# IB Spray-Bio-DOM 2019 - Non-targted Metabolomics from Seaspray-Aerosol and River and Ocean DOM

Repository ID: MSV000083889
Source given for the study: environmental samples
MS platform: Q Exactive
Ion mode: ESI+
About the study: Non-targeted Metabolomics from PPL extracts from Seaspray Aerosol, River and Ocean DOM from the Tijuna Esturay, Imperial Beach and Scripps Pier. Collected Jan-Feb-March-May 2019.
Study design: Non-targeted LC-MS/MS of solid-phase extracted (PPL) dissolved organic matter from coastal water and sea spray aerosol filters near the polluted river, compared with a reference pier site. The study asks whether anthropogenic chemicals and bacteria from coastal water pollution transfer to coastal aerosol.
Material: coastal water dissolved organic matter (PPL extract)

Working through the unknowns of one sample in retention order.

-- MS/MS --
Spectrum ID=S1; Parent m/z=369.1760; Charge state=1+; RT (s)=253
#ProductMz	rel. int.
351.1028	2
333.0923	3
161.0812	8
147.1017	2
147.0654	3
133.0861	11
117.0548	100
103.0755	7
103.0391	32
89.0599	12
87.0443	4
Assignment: [M+H]+ of C15H28O10; best candidate, uncertain: COC(=O)COCCOCCOCCOCCOCCOCC(=O)O. Class: Carboxylic acids and derivatives.
Candidates for C15H28O10 [M+H]+, with the chance of each: COC(=O)COCCOCCOCCOCCOCCOCC(=O)O 0.64; other 0.36
Peak formulas, by exact mass: m/z 161.0812 C7H13O4+; m/z 117.0548 C5H9O3+; m/z 103.0755 C5H11O2+; m/z 103.0391 C4H7O3+; m/z 89.0599 C4H9O2+; m/z 87.0443 C4H7O2+

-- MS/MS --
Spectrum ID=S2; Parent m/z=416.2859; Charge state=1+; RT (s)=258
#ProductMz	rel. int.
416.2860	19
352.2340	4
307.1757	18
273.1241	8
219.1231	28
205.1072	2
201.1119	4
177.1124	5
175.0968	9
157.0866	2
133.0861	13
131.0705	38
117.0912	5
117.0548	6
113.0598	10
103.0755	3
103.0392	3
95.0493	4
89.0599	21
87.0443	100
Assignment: Tentative composition C18H42NO9+.
Candidates for C18H38O9 [M+NH4]+, with the chance of each: CCOC(COCCOCCOCCOCCOCCOCCO)OCC (in silico) 0.12; other 0.88
Peak formulas, by exact mass: m/z 416.2860 precursor; m/z 219.1231 C10H19O5+ (C8H23NO4 lost); m/z 201.1119 C10H17O4+; m/z 177.1124 C8H17O4+; m/z 175.0968 C8H15O4+; m/z 131.0705 C6H11O3+; m/z 117.0912 C6H13O2+; m/z 117.0548 C5H9O3+; m/z 113.0598 C6H9O2+; m/z 95.0493 C6H7O+; m/z 89.0599 C4H9O2+; m/z 87.0443 C4H7O2+

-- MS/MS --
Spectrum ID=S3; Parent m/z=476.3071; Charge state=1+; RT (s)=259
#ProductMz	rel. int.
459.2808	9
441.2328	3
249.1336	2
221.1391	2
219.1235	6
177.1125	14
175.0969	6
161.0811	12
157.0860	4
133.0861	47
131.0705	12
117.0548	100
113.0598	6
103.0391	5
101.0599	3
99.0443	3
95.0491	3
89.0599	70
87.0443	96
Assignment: [M+NH4]+ of C20H42O11; probably decaethylene glycol, OCCOCCOCCOCCOCCOCCOCCOCCOCCOCCO or a near isomer. Class: Organooxygen compounds.
Peak formulas, by exact mass: m/z 459.2808 C20H43O11+ (NH3 lost); m/z 219.1235 C10H19O5+; m/z 177.1125 C8H17O4+; m/z 175.0969 C8H15O4+; m/z 161.0811 C7H13O4+; m/z 131.0705 C6H11O3+; m/z 117.0548 C5H9O3+; m/z 113.0598 C6H9O2+; m/z 103.0391 C4H7O3+; m/z 89.0599 C4H9O2+; m/z 87.0443 C4H7O2+

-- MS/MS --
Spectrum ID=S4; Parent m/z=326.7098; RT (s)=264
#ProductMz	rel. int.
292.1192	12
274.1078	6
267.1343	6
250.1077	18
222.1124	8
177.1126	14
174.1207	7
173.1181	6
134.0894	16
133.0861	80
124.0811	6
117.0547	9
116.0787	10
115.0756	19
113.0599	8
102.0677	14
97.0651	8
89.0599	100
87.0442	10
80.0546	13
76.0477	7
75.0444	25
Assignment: Low-mass fragments fit 117.0547 C5H9O3+, 115.0756 C6H11O2+, 113.0599 C6H9O2+, 97.0651 C6H9O+, 89.0599 C4H9O2+, 87.0442 C4H7O2+, 75.0444 C3H7O2+.

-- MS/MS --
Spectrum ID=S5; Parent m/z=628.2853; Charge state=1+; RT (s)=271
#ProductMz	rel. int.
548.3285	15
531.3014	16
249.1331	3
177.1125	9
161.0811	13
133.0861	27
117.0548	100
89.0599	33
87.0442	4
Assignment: Losses from the precursor: SO3 to 548.3285. Low-mass fragments fit 161.0811 C7H13O4+, 117.0548 C5H9O3+, 89.0599 C4H9O2+.

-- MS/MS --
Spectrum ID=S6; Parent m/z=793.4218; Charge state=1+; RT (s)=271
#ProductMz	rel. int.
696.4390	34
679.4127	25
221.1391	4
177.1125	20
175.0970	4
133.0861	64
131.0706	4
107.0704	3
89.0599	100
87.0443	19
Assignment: Low-mass fragments fit 89.0599 C4H9O2+, 87.0443 C4H7O2+.

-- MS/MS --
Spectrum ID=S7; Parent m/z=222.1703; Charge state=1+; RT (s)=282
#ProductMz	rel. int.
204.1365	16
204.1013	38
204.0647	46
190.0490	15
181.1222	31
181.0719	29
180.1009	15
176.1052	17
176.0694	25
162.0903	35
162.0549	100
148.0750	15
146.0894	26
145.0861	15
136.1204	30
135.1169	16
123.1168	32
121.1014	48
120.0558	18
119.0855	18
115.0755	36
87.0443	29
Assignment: Composition C10H24NO4+; not identified further. A better scan would help confirm this.

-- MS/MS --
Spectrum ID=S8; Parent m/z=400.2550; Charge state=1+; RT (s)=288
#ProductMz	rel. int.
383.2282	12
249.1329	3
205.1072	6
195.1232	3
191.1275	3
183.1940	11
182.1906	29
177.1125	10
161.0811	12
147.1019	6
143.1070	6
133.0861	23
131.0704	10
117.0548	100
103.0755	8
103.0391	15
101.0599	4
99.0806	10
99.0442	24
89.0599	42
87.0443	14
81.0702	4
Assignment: Tentative composition C17H38NO9+.
Peak formulas, by exact mass: m/z 383.2282 C17H35O9+ (NH3 lost); m/z 205.1072 C9H17O5+ (C8H21NO4 lost); m/z 182.1906 C12H24N+; m/z 177.1125 C8H17O4+; m/z 161.0811 C7H13O4+; m/z 147.1019 C7H15O3+; m/z 143.1070 C8H15O2+; m/z 131.0704 C6H11O3+; m/z 117.0548 C5H9O3+; m/z 103.0755 C5H11O2+; m/z 103.0391 C4H7O3+; m/z 101.0599 C5H9O2+; m/z 99.0806 C6H11O+; m/z 99.0442 C5H7O2+; m/z 89.0599 C4H9O2+; m/z 87.0443 C4H7O2+

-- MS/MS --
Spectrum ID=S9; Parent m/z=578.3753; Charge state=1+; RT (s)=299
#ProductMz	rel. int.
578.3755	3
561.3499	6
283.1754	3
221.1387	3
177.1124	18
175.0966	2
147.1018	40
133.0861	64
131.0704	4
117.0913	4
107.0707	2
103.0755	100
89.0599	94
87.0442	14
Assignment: Likely COCCOCCOCCOCCOCCOCCOCCOCCOCCOCCOCCOCCO (C25H52O13, [M+NH4]+). Class: Organooxygen compounds.
Candidates for C25H52O13 [M+NH4]+, with the chance of each: COCCOCCOCCOCCOCCOCCOCCOCCOCCOCCOCCOCCO 0.70; other 0.30
Peak formulas, by exact mass: m/z 578.3755 precursor; m/z 561.3499 C25H53O13+ (NH3 lost); m/z 177.1124 C8H17O4+; m/z 147.1018 C7H15O3+ (*CCOCCOCCOC); m/z 131.0704 C6H11O3+; m/z 117.0913 C6H13O2+; m/z 103.0755 C5H11O2+ (*CCOCCOC); m/z 89.0599 C4H9O2+; m/z 87.0442 C4H7O2+

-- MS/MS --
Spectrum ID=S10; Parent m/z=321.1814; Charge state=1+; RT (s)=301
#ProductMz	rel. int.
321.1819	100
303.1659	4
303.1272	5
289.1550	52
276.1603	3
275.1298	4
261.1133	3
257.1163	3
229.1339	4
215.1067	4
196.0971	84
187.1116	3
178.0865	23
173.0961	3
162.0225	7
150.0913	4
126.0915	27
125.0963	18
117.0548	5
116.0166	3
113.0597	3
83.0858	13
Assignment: Tentative composition C17H25N2O4+.
Peak formulas, by exact mass: m/z 321.1819 precursor; m/z 289.1550 C16H21N2O3+ (CH4O lost); m/z 229.1339 C14H17N2O+ (C3H8O3 lost); m/z 215.1067 C14H15O2+ (C3H10N2O2 lost); m/z 196.0971 C10H14NO3+ (C7H11NO lost); m/z 178.0865 C10H12NO2+ (C7H13NO2 lost); m/z 150.0913 C9H12NO+ (C8H13NO3 lost); m/z 126.0915 C7H12NO+ (C10H13NO3 lost); m/z 125.0963 C8H13O+ (C9H12N2O3 lost); m/z 117.0548 C5H9O3+; m/z 83.0858 C6H11+

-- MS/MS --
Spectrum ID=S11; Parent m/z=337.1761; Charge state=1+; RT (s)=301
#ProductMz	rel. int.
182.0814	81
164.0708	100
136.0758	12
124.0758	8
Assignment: C17H25N2O5+; most likely C17H24N2O5 as [M+H]+. No structure assigned. A better scan would help confirm this.
Peak formulas, by exact mass: m/z 182.0814 C9H12NO3+ (C8H13NO2 lost); m/z 164.0708 C9H10NO2+ (C8H15NO3 lost); m/z 136.0758 C8H10NO+; m/z 124.0758 C7H10NO+

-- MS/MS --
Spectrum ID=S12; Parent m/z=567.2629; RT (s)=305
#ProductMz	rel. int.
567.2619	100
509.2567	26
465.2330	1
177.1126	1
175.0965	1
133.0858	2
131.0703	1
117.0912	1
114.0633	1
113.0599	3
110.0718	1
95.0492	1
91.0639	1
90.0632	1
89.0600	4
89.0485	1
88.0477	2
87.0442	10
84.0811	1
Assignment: [M+Na]+ of C23H44O14; best candidate, uncertain: COC(=O)COCCOCCOCCOCCOCCOCCOCCOCCOCCOCC(=O)O. Class: Carboxylic acids and derivatives. Another ion of the same compound would help confirm this.
Peak formulas, by exact mass: m/z 567.2619 precursor; m/z 509.2567 C21H42NaO12+ (C2H2O2 lost); m/z 113.0599 C6H9O2+; m/z 95.0492 C6H7O+; m/z 89.0600 C4H9O2+; m/z 87.0442 C4H7O2+

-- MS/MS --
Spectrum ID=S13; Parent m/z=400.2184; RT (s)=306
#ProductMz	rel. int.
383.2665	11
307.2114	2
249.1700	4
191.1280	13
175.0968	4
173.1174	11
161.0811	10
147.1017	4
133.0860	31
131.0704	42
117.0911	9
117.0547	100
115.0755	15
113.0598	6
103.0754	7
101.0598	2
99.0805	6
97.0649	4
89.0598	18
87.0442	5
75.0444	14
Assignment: C16H34NO10+; most likely C16H30O10 as [M+NH4]+. No structure assigned. Class: Carboxylic acids and derivatives.
Candidates for C16H30O10 [M+NH4]+, with the chance of each: COC(=O)COCCOCCOCCOCCOCCOCC(=O)OC 0.30; O=C(O)CCOCCOCCOCCOCCOCCOCCC(=O)O 0.26; other 0.44
Peak formulas, by exact mass: m/z 249.1700 C12H25O5+ (C4H9NO5 lost); m/z 191.1280 C9H19O4+; m/z 175.0968 C8H15O4+; m/z 173.1174 C9H17O3+; m/z 161.0811 C7H13O4+; m/z 147.1017 C7H15O3+; m/z 131.0704 C6H11O3+; m/z 117.0911 C6H13O2+; m/z 117.0547 C5H9O3+; m/z 115.0755 C6H11O2+; m/z 113.0598 C6H9O2+; m/z 103.0754 C5H11O2+; m/z 99.0805 C6H11O+; m/z 97.0649 C6H9O+; m/z 89.0598 C4H9O2+; m/z 87.0442 C4H7O2+; m/z 75.0444 C3H7O2+

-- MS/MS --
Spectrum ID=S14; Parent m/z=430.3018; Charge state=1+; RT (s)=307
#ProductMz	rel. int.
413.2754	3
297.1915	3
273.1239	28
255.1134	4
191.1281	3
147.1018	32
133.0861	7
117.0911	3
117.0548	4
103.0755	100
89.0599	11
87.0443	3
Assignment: C19H44NO9+; most likely C19H40O9 as [M+NH4]+. No structure assigned. Class: Organooxygen compounds.
Candidates for C19H40O9 [M+NH4]+, with the chance of each: CCOCCOCCOCCOCCOCCOCCOCCOCCOC (in silico) 0.06; COCCOCCOCCOCCOCCOCCOCC(C)OCC(C)O (in silico) 0.04; other 0.90
Peak formulas, by exact mass: m/z 147.1018 C7H15O3+; m/z 117.0548 C5H9O3+; m/z 103.0755 C5H11O2+; m/z 89.0599 C4H9O2+

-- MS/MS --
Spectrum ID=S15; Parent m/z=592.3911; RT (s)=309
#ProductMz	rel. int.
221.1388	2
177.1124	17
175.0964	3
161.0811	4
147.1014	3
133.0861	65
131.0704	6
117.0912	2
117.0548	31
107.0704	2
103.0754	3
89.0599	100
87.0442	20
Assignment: Tentatively OCCOCCOCCOCCOCCOCCCCOCCOCCOCCOCCOCCOCCO or a related isomer (C26H54O13, [M+NH4]+). Class: Organooxygen compounds.
Peak formulas, by exact mass: m/z 177.1124 C8H17O4+; m/z 131.0704 C6H11O3+; m/z 117.0548 C5H9O3+; m/z 89.0599 C4H9O2+; m/z 87.0442 C4H7O2+

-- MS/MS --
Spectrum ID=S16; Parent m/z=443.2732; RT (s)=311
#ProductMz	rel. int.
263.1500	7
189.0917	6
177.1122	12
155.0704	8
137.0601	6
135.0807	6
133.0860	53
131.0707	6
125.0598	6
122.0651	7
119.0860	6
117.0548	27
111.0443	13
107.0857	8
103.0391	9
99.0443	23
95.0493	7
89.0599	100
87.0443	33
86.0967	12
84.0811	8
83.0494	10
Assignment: Low-mass fragments fit 155.0704 C8H11O3+, 137.0601 C8H9O2+, 135.0807 C9H11O+, 131.0707 C6H11O3+, 125.0598 C7H9O2+, 119.0860 C9H11+, 117.0548 C5H9O3+, 111.0443 C6H7O2+, 107.0857 C8H11+, 103.0391 C4H7O3+, 99.0443 C5H7O2+, 95.0493 C6H7O+, 89.0599 C4H9O2+, 87.0443 C4H7O2+, 86.0967 C5H12N+, 84.0811 C5H10N+, 83.0494 C5H7O+.

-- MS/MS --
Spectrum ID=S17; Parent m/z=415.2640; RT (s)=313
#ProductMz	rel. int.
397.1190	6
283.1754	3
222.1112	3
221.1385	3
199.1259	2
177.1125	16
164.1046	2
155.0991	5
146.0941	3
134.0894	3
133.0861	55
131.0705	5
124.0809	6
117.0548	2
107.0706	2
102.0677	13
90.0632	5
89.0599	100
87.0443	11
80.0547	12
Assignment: Low-mass fragments fit 89.0599 C4H9O2+, 87.0443 C4H7O2+.

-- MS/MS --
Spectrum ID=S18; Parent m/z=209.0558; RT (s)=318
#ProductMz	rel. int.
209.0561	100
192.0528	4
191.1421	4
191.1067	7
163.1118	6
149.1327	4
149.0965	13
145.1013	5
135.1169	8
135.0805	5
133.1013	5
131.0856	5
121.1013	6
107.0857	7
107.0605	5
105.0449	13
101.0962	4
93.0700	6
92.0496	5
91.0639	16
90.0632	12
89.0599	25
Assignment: Low-mass fragments fit 107.0605 C6H7N2+, 105.0449 C6H5N2+, 101.0962 C6H13O+, 92.0496 C6H6N+, 89.0599 C4H9O2+.

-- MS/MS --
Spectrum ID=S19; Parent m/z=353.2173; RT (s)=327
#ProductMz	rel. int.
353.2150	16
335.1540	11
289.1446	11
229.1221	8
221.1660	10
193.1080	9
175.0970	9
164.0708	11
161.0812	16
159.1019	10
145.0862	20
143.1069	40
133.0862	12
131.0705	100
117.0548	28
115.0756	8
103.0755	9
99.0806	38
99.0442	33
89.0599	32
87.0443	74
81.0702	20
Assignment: C16H33O8+; most likely C16H32O8 as [M+H]+. No structure assigned.
Peak formulas, by exact mass: m/z 353.2150 precursor; m/z 193.1080 C8H17O5+ (C8H16O3 lost); m/z 175.0970 C8H15O4+ (C8H18O4 lost); m/z 161.0812 C7H13O4+ (C9H20O4 lost); m/z 159.1019 C8H15O3+ (C8H18O5 lost); m/z 145.0862 C7H13O3+; m/z 143.1069 C8H15O2+; m/z 131.0705 C6H11O3+; m/z 117.0548 C5H9O3+; m/z 115.0756 C6H11O2+; m/z 103.0755 C5H11O2+; m/z 99.0806 C6H11O+; m/z 99.0442 C5H7O2+; m/z 89.0599 C4H9O2+; m/z 87.0443 C4H7O2+; m/z 81.0702 C6H9+

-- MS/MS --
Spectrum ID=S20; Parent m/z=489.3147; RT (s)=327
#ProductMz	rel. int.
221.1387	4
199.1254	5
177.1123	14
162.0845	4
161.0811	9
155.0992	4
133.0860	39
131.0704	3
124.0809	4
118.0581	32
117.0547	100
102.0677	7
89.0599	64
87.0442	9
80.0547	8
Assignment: Low-mass fragments fit 161.0811 C7H13O4+, 117.0547 C5H9O3+, 89.0599 C4H9O2+, 87.0442 C4H7O2+.

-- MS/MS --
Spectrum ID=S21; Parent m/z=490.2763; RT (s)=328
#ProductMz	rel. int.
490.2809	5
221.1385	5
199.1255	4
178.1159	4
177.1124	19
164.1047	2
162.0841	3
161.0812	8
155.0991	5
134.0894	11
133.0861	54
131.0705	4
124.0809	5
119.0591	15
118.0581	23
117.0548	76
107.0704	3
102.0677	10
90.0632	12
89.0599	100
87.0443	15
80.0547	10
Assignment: Low-mass fragments fit 161.0812 C7H13O4+, 117.0548 C5H9O3+, 89.0599 C4H9O2+, 87.0443 C4H7O2+. Formula candidates: C22H40N3O9+ (score 0.19, explains 61%).

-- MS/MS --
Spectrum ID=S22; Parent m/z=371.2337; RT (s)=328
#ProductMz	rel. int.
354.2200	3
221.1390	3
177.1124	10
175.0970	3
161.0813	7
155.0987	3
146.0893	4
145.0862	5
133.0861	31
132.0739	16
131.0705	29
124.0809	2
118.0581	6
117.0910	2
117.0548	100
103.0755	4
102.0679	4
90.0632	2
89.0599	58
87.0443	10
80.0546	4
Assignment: Low-mass fragments fit 161.0813 C7H13O4+, 131.0705 C6H11O3+, 117.0548 C5H9O3+, 89.0599 C4H9O2+, 87.0443 C4H7O2+.
